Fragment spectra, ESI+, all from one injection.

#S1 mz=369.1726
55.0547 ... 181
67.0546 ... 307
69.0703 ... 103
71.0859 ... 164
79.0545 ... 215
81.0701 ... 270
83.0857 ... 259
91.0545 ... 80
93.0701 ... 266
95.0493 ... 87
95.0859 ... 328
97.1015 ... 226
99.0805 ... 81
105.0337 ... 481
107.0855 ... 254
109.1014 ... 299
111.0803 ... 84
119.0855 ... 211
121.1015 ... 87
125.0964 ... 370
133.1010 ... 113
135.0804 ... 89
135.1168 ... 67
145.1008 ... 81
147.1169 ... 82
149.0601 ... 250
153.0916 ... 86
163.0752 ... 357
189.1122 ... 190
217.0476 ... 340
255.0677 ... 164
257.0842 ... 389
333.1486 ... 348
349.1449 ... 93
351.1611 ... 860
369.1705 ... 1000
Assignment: Low-mass fragments fit 125.0964 C8H13O+, 95.0859 C7H11+, 67.0546 C5H7+. Tentative formulas, best first: C22H26ClN2O+, score 0.51; C19H29O5S+, score 0.48. Top candidate: [M+H]+ of C22H25ClN2O. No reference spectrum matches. Elutes at 326 s.

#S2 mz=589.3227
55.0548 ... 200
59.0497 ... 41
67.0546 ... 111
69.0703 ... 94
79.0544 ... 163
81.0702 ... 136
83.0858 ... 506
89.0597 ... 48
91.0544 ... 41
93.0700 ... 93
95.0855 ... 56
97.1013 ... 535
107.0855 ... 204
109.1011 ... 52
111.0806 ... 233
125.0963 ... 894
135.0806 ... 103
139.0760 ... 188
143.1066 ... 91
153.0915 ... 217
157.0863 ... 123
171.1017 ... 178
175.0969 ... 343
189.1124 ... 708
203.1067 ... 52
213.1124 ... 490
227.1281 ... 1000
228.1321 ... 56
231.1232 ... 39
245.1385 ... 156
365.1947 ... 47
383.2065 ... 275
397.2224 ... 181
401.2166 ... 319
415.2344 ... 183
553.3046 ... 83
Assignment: Tentative composition C29H49O12+. Elutes at 323 s.

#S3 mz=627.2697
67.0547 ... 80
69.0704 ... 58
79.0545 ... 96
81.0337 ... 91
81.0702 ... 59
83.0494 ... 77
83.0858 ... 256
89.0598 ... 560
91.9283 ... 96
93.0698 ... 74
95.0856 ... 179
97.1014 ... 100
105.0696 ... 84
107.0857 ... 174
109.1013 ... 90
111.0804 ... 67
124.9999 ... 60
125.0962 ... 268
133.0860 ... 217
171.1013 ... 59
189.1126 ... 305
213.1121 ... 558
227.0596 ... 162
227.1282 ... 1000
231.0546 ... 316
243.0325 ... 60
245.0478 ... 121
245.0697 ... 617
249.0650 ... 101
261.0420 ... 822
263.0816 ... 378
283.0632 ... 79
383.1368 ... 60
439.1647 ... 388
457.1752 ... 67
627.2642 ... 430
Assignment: Composition C36H39N2O8+; not identified further. A better scan would help confirm this. (p = 0.95). Elutes at 324 s.
Structure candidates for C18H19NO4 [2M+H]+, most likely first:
- Coumarin 314, CCOC(=O)c1cc2cc3c4c(c2oc1=O)CCCN4CCC3 (0.30)
- not listed (0.70)

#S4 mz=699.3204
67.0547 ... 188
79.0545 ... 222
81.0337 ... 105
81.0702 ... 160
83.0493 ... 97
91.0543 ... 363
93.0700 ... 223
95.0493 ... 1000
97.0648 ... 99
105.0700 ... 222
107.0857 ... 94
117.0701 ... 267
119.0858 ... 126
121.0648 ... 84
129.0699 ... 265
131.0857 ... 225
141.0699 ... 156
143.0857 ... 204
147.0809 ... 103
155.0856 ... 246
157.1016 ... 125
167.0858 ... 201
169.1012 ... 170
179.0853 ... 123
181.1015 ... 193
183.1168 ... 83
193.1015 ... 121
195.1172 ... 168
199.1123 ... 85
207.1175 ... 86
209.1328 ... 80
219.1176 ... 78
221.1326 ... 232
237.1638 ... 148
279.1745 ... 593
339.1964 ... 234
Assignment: Tentative composition C34H51O15+. (p = 0.78). Elutes at 324 s.

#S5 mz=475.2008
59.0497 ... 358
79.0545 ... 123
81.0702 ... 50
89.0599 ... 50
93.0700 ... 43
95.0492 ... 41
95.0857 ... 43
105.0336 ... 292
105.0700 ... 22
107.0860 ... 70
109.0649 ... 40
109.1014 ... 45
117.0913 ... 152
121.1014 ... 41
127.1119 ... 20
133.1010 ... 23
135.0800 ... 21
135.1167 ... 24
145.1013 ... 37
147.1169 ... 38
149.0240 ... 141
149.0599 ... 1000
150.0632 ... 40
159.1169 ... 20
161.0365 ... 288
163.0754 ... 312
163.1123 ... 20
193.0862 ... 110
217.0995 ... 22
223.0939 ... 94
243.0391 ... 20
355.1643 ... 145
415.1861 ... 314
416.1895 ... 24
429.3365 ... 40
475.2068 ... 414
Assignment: Low-mass fragments fit 117.0913 C6H13O2+, 79.0545 C6H7+, 59.0497 C3H7O+. No confident formula. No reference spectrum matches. Elutes at 326 s.

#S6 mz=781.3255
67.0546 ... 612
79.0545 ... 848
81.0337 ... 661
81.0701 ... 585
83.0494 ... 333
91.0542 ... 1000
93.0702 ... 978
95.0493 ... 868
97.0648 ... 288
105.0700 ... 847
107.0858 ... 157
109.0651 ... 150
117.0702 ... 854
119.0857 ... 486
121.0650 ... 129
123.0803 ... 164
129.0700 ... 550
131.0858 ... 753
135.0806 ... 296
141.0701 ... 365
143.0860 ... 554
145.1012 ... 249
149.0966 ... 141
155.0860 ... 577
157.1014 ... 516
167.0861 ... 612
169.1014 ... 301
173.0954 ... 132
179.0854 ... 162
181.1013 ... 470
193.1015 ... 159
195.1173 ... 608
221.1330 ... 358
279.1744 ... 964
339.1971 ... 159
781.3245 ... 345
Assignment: Likely formula C36H54O17 ([M+Na]+, ion C36H54NaO17+). This ion alone may not settle the call. (p = 0.73). Elutes at 324 s.

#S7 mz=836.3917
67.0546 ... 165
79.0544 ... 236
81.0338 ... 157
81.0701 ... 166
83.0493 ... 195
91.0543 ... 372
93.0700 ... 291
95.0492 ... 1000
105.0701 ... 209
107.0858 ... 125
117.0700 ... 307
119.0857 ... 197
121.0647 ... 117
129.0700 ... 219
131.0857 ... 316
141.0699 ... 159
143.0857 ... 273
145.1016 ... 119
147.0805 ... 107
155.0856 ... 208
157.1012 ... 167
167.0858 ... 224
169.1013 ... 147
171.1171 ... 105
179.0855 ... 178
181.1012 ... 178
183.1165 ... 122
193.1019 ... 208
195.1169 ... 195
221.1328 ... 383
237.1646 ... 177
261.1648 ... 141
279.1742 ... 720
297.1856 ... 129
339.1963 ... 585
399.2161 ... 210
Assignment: Low-mass fragments fit 131.0857 C10H11+, 95.0492 C6H7O+, 91.0543 C7H7+. Commonly read as 91.0543 (benzyl or tropylium), though other structures fit. No confident formula. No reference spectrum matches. Elutes at 325 s.

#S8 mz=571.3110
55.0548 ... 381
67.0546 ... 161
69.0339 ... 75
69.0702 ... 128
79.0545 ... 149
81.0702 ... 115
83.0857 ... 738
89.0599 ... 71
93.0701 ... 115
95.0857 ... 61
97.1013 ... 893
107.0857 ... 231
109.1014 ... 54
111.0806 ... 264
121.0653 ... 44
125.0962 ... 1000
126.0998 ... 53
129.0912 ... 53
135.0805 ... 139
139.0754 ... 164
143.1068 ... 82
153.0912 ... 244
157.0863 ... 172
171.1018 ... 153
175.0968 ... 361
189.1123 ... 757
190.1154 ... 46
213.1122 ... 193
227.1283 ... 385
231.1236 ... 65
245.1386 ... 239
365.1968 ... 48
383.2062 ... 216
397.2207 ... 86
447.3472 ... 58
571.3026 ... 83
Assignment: Fragments: 125.0962 C8H13O+, 97.1013 C7H13+. Likely formula C29H46O11 ([M+H]+, ion C29H47O11+). (p = 0.76). Elutes at 324 s.

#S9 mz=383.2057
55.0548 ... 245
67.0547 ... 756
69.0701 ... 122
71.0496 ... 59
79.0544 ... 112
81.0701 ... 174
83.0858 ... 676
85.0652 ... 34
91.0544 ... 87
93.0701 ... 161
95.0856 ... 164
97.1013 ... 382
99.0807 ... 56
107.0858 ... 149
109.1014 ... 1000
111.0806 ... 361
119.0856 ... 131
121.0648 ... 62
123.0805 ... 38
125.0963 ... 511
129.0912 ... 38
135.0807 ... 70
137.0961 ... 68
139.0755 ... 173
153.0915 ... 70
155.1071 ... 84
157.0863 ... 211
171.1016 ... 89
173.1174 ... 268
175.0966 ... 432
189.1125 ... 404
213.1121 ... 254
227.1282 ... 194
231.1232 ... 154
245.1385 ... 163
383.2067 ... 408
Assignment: Low-mass fragments fit 109.1014 C8H13+, 83.0858 C6H11+, 67.0547 C5H7+. Tentative formulas, best first: C20H31O7+, score 0.83. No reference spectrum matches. Elutes at 323 s.

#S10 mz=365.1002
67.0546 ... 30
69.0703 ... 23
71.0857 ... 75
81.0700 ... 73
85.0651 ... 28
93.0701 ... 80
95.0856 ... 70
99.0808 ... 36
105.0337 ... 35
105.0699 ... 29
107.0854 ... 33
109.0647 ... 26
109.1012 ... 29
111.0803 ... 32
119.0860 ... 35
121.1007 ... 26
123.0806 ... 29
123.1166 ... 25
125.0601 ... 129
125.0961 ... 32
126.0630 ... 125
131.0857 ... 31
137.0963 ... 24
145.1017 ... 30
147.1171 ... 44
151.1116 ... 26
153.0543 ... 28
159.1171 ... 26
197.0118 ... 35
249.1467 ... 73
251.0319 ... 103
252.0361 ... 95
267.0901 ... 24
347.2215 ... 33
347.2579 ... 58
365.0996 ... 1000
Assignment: Tentative composition C19H18NaO6+. A better scan would help confirm this. (p = 0.74). Elutes at 326 s.

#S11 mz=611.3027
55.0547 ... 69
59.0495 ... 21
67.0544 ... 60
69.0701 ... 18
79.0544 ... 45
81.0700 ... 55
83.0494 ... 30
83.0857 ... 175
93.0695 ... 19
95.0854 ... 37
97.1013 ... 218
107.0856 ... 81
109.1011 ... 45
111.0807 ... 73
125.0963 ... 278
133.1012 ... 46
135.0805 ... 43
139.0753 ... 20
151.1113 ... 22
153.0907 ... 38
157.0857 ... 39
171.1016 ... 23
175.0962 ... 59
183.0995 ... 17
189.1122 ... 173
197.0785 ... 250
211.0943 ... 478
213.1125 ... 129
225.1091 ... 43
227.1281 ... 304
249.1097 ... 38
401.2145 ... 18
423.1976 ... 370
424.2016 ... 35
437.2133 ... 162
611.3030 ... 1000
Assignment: Tentative composition C29H48NaO12+. Elutes at 324 s.

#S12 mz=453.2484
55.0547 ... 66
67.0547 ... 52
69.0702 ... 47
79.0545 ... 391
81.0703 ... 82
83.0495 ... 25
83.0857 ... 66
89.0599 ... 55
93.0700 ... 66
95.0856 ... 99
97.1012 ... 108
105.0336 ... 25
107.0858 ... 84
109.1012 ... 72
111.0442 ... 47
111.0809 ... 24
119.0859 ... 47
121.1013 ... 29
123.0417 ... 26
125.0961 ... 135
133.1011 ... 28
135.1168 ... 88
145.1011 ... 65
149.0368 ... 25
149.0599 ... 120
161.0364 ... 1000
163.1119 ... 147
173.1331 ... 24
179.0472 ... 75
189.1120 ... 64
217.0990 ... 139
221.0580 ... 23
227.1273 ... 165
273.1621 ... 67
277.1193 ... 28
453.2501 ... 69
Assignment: Composition C24H37O8+; not identified further. A better scan would help confirm this. Elutes at 327 s.

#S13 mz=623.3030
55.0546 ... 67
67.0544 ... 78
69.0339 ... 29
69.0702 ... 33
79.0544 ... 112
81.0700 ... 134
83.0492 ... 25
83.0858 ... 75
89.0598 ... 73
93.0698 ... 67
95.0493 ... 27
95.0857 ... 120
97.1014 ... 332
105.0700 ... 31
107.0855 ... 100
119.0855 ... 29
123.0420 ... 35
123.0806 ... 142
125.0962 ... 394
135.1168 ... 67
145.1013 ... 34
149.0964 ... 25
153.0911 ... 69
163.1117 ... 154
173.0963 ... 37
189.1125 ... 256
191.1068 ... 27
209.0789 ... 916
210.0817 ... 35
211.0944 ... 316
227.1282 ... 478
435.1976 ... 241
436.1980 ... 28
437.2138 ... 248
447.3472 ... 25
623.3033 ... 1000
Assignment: Fragments: 227.1282 C12H19O4+, 209.0789 C9H14NaO4+, 125.0962 C8H13O+, 97.1014 C7H13+. Tentative composition C30H48NaO12+. (p = 0.58). Elutes at 326 s.

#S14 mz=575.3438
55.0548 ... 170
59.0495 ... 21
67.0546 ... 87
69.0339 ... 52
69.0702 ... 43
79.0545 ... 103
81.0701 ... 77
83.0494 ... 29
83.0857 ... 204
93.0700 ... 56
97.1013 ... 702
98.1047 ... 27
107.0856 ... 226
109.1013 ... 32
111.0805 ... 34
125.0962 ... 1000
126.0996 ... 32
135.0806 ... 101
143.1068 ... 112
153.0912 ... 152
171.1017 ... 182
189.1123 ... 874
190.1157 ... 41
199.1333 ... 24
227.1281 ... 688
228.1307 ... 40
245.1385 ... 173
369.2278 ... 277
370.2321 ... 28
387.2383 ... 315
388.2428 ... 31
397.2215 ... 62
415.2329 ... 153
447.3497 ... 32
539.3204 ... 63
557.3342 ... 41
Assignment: Tentative composition C29H51O11+. Elutes at 327 s.

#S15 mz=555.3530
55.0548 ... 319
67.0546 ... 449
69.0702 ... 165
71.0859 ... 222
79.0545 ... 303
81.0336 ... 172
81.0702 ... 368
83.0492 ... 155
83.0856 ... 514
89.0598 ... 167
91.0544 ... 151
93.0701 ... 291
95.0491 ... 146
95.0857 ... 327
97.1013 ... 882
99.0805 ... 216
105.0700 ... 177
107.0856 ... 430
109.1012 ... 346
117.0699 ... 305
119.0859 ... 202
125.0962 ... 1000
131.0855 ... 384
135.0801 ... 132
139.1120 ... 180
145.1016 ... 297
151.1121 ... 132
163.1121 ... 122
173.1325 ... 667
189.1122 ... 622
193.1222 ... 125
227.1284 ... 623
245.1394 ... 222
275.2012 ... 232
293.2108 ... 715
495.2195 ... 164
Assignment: Fragments: 125.0962 C8H13O+, 97.1013 C7H13+. Tentative composition C30H51O9+. (p = 0.78). Elutes at 327 s.

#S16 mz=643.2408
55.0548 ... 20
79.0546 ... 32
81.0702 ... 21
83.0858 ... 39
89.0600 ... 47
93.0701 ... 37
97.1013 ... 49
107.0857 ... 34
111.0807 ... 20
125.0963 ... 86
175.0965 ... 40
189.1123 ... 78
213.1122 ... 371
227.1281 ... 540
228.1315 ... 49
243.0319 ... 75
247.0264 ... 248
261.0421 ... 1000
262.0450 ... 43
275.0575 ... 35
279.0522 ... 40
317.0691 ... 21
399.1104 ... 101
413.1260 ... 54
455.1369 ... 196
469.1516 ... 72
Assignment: Low-mass fragments fit 125.0963 C8H13O+. Tentative formulas, best first: C30H43O13S+, score 0.72. Top candidate: [M+H]+ of C30H42O13S. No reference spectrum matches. Elutes at 324 s.

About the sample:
Acquired on: Q Exactive
Sample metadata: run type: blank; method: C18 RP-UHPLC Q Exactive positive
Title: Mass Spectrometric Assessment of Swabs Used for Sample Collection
